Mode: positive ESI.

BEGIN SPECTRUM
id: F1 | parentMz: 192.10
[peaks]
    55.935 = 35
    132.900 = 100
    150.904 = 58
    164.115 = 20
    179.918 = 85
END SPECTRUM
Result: Likely inorganic or metal-containing ion. This scan alone may not settle the call. Elutes at 8.6 min.

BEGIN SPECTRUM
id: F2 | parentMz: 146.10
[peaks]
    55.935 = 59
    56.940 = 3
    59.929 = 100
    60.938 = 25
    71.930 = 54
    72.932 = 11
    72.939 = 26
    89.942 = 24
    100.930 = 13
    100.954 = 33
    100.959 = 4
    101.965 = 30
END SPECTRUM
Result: Likely inorganic or metal-containing ion. Elutes at 8.6 min.

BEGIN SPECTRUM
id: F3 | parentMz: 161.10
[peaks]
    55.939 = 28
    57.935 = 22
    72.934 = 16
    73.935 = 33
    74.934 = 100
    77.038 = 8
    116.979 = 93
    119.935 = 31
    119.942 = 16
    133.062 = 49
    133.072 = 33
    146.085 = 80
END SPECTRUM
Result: Likely inorganic or metal-containing ion. This scan alone may not settle the call. Elutes at 8.6 min.

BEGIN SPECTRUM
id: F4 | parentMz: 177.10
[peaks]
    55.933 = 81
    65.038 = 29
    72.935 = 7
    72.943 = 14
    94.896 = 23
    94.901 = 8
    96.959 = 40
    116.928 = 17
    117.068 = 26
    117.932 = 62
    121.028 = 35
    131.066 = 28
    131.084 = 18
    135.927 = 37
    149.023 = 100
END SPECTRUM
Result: Likely inorganic or metal-containing ion. This scan alone may not settle the call. Elutes at 8.6 min.

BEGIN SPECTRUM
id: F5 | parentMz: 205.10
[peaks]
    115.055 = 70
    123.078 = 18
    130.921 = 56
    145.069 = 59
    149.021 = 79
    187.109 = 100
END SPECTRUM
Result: Likely inorganic or metal-containing ion. This scan alone may not settle the call. Elutes at 8.6 min.

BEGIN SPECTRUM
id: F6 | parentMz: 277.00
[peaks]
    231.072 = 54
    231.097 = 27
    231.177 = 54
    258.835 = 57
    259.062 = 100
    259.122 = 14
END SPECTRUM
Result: Likely inorganic or metal-containing ion. This scan alone may not settle the call. Elutes at 8.6 min.

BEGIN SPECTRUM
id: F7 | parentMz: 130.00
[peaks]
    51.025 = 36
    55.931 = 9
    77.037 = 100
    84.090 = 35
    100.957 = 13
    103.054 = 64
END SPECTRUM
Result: Likely inorganic or metal-containing ion. This scan alone may not settle the call. Elutes at 8.6 min.

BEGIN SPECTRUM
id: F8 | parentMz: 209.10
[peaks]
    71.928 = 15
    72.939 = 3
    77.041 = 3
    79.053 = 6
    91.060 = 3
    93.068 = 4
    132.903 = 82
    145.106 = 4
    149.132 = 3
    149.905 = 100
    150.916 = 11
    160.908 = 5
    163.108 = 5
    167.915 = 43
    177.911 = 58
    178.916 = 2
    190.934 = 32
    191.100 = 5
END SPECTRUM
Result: Likely inorganic or metal-containing ion. Elutes at 8.6 min.

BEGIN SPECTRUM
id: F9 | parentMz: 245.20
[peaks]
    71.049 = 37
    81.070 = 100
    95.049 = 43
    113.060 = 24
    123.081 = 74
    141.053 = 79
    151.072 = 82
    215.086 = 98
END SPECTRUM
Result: Likely inorganic or metal-containing ion. This scan alone may not settle the call. Elutes at 8.6 min.

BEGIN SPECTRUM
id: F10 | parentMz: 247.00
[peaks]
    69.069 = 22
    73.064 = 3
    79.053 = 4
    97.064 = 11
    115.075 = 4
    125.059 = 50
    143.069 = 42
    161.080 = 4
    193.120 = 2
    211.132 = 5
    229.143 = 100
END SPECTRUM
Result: Likely inorganic or metal-containing ion. This scan alone may not settle the call. Elutes at 8.6 min.

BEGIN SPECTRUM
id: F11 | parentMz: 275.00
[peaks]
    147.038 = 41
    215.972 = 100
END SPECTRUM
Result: Likely inorganic or metal-containing ion. This scan alone may not settle the call. Elutes at 8.6 min.

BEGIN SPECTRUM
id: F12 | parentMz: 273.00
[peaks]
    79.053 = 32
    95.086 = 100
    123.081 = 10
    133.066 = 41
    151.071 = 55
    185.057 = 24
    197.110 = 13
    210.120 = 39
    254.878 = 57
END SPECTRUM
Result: Likely inorganic or metal-containing ion. This scan alone may not settle the call. Elutes at 8.6 min.

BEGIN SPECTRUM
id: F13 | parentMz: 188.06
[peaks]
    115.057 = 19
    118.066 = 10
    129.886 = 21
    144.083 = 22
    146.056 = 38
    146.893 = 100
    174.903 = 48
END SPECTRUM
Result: Likely inorganic or metal-containing ion. This scan alone may not settle the call. Elutes at 8.6 min.

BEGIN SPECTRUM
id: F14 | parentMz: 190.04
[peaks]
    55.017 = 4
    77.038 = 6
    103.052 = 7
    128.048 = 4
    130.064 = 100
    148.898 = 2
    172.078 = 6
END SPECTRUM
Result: Likely inorganic or metal-containing ion. This scan alone may not settle the call. Elutes at 8.6 min.

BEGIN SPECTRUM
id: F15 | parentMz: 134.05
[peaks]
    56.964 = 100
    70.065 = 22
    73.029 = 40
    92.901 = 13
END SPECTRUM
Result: Likely inorganic or metal-containing ion. This scan alone may not settle the call. Elutes at 8.6 min.

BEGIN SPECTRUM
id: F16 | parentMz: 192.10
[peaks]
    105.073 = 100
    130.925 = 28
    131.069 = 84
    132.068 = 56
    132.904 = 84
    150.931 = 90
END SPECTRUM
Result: Likely inorganic or metal-containing ion. This scan alone may not settle the call. Elutes at 8.6 min.

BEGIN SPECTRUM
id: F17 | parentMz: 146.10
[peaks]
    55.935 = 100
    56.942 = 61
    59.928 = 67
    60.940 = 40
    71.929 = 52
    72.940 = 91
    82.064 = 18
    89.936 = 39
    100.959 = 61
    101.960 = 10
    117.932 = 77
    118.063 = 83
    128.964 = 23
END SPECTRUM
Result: Likely inorganic or metal-containing ion. Elutes at 8.7 min.

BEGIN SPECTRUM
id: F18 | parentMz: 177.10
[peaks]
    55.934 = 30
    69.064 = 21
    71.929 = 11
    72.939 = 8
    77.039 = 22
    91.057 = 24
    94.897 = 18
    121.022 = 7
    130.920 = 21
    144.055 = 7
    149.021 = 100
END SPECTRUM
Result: Likely inorganic or metal-containing ion. This scan alone may not settle the call. Elutes at 8.7 min.

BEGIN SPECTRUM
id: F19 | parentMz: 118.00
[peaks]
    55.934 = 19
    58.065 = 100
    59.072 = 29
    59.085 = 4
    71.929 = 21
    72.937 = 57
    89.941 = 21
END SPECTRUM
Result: Likely inorganic or metal-containing ion. Elutes at 8.7 min.

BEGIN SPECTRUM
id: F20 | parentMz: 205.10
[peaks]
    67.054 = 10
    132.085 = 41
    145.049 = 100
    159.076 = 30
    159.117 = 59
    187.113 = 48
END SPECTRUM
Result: Likely inorganic or metal-containing ion. This scan alone may not settle the call. Elutes at 8.7 min.

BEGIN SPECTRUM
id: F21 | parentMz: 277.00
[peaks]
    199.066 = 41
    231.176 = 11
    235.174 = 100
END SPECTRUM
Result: Likely inorganic or metal-containing ion. This scan alone may not settle the call. Elutes at 8.7 min.

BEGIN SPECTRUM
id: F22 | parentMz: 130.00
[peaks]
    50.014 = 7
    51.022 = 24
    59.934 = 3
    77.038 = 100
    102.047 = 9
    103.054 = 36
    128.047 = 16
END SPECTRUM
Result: Likely inorganic or metal-containing ion. This scan alone may not settle the call. Elutes at 8.7 min.

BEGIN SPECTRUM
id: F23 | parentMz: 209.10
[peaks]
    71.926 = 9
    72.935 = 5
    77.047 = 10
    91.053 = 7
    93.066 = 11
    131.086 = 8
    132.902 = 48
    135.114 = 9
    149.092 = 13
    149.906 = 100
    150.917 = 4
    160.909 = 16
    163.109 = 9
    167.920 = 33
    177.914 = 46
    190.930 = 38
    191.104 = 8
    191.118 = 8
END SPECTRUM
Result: Likely inorganic or metal-containing ion. Elutes at 8.7 min.

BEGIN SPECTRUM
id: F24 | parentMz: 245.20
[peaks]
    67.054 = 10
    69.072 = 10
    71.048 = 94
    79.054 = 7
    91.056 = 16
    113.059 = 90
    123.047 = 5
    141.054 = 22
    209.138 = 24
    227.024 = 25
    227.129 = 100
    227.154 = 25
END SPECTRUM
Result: Likely inorganic or metal-containing ion. This scan alone may not settle the call. Elutes at 8.7 min.

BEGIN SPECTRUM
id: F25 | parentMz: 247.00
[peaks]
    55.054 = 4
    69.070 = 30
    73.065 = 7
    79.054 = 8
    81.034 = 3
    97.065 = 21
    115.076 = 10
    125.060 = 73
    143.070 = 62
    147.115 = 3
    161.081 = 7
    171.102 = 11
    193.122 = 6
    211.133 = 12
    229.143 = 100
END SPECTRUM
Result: Likely inorganic or metal-containing ion. This scan alone may not settle the call. Elutes at 8.7 min.

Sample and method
Species: Mus musculus
MS platform: ABI Sciex 5600 TripleTOF
This injection: genotype: wild type; material: serum; treatment: none (chow diet); chromatography: Reversed phase; ACQUITY UPLC BEH C18 (100 x 2.1mm,1.7um)
Project: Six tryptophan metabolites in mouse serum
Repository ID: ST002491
